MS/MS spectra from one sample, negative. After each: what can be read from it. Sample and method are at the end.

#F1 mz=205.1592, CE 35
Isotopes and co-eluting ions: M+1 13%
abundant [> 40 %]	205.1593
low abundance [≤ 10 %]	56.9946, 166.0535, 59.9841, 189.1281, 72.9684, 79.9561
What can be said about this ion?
Tentative composition C14H21O-. May be an in-source fragment. Retention 1.3 min.

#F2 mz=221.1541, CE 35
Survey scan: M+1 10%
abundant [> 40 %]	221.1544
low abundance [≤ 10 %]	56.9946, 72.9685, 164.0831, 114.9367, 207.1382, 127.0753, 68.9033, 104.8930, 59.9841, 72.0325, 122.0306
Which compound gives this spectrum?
Tentative composition C14H21O2-. This scan alone may not settle the call. Retention 1.3 min.

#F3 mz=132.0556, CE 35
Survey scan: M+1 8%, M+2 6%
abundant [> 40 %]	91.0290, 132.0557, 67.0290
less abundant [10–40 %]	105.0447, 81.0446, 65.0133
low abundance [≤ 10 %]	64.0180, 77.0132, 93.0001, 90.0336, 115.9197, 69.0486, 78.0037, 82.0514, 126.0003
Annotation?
Tentative composition C7H6N3-. This spectrum alone may not be enough to confirm it. Retention 1.4 min.
Peak formulas, by exact mass: 64.0180 C4H2N- (C3H4N2 lost) | 65.0133 C3HN2- (C4H5N lost) | 67.0290 C3H3N2- (C4H3N lost) | 77.0132 C4HN2- (C3H5N lost) | 91.0290 C5H3N2- (C2H3N lost) | 105.0447 C6H5N2- (HCN lost) | 132.0557 C7H6N3- precursor

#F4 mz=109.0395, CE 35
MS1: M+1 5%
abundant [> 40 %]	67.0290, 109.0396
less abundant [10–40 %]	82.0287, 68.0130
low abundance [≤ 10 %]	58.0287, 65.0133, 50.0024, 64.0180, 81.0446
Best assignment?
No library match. No formula scored well. Neutral losses: HCN to 82.0287, C2H2O to 67.0290. Small ions: 82.0287 C4H4NO-, 68.0130 C3H2NO-, 67.0290 C3H3N2-. Retention 1.6 min.

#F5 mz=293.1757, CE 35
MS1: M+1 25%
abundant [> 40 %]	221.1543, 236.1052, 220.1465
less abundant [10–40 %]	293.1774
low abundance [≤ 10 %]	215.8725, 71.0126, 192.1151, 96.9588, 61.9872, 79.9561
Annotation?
Ion formula C17H25O4-; adduct and structure open. This scan alone may not settle the call. Retention 1.7 min.

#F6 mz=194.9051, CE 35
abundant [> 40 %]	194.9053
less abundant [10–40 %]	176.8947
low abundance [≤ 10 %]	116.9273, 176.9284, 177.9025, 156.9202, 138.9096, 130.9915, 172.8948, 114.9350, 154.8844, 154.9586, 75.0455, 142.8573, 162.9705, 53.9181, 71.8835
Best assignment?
Likely inorganic or metal-containing ion. Retention 1.5 min.

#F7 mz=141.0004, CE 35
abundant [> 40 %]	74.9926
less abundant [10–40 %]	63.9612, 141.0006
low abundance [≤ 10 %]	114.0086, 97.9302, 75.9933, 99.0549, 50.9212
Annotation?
Tentative composition C6H5O2S-. This scan alone may not settle the call. Much of the strong signal is not assigned to this ion. Retention 1.2 min.

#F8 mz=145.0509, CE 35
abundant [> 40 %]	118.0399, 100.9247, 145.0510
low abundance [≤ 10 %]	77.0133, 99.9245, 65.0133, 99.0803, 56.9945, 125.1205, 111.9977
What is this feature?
Likely formula C7H6N4 ([M-H]-, ion C7H5N4-). This scan alone may not settle the call. The spectrum may be mixed. Retention 1.4 min.
Peak formulas, by exact mass: 65.0133 C3HN2- (C4H4N2 lost) | 77.0133 C4HN2- (C3H4N2 lost) | 118.0399 C6H4N3- (HCN lost) | 145.0510 C7H5N4- precursor

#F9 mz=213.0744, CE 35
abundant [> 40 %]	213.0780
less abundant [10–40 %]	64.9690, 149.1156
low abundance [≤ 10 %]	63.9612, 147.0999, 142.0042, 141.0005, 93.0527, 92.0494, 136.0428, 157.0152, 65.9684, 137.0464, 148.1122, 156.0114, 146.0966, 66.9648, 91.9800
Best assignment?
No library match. No formula scored well. Small ions: 92.0494 C6H6N-. The spectrum may be mixed. Retention 1.3 min.

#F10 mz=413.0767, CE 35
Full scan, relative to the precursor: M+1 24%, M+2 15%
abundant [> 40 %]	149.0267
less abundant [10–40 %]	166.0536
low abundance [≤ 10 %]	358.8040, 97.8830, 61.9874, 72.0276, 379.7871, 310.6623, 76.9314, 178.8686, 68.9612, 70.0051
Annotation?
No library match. Ranked ion formulas (unconfirmed): C15H17N4O8S- (49% of fragment height). Retention 1.7 min.

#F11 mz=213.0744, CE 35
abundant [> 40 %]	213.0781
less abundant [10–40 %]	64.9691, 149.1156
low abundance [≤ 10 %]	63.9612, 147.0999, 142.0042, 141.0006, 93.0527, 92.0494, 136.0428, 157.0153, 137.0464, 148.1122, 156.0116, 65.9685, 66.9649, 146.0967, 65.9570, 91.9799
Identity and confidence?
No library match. No formula scored well. Small ions: 92.0494 C6H6N-. The spectrum may be mixed. Retention 1.5 min.

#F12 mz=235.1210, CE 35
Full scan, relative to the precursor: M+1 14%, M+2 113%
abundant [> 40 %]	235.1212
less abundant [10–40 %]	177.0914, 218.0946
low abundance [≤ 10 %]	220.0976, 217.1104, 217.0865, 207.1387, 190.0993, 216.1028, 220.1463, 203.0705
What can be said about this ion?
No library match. Ranked ion formulas (unconfirmed): C10H20ClN2O2- (86% of fragment height). Retention 1.6 min.

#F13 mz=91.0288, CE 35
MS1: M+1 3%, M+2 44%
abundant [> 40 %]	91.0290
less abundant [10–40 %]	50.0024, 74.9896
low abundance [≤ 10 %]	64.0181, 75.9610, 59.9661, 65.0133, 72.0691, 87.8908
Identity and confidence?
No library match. No formula scored well. Neutral losses: HCN to 64.0181. Small ions: 64.0181 C4H2N-. Retention 1.3 min.

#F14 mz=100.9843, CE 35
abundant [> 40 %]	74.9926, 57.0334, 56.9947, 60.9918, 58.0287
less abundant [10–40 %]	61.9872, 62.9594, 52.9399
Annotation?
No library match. No formula scored well. Neutral losses: CO2 to 56.9947. The spectrum may be mixed. Retention 1.6 min.

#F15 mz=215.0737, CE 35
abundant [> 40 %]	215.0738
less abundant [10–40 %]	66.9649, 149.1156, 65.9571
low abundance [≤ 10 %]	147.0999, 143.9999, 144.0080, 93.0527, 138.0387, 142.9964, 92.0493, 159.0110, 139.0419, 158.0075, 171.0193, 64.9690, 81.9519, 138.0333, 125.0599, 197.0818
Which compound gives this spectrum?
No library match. No formula scored well. Retention 1.6 min.

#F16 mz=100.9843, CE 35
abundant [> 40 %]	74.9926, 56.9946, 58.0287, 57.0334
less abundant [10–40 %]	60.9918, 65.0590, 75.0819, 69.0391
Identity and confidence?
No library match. No formula scored well. Neutral losses: CO2 to 56.9946. Retention 1.4 min.

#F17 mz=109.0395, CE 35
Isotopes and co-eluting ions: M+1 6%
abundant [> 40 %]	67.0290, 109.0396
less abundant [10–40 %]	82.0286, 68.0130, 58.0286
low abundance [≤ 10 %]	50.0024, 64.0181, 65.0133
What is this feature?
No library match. No formula scored well. Neutral losses: HCN to 82.0286, C2H2O to 67.0290. Small ions: 82.0286 C4H4NO-, 68.0130 C3H2NO-, 67.0290 C3H3N2-. Retention 1.4 min.

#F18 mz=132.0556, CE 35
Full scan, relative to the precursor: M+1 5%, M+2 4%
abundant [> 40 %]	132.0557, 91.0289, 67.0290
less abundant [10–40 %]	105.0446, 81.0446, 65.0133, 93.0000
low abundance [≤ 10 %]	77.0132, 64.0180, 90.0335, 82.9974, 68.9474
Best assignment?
Tentative composition C7H6N3-. This spectrum alone may not be enough to confirm it. Retention 1.6 min.
Peak formulas, by exact mass: 64.0180 C4H2N- (C3H4N2 lost) | 65.0133 C3HN2- (C4H5N lost) | 67.0290 C3H3N2- (C4H3N lost) | 77.0132 C4HN2- (C3H5N lost) | 91.0289 C5H3N2- (C2H3N lost) | 105.0446 C6H5N2- (HCN lost) | 132.0557 C7H6N3- precursor

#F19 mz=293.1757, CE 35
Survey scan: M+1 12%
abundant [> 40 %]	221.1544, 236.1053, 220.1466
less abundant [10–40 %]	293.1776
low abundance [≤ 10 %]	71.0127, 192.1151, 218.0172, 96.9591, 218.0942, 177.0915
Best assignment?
Ion formula C17H25O4-; adduct and structure open. This scan alone may not settle the call. Retention 1.3 min.

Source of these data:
Instrument: Q Exactive
Study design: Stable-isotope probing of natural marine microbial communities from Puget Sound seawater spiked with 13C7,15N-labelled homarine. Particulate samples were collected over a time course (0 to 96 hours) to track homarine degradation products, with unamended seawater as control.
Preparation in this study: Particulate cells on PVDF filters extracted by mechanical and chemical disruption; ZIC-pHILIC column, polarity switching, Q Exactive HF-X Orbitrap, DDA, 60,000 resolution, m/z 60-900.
Method: HILIC negative mode DDA
Run type: standard
Material: standard mix of compounds in water
Sample: sample source: Standards
Data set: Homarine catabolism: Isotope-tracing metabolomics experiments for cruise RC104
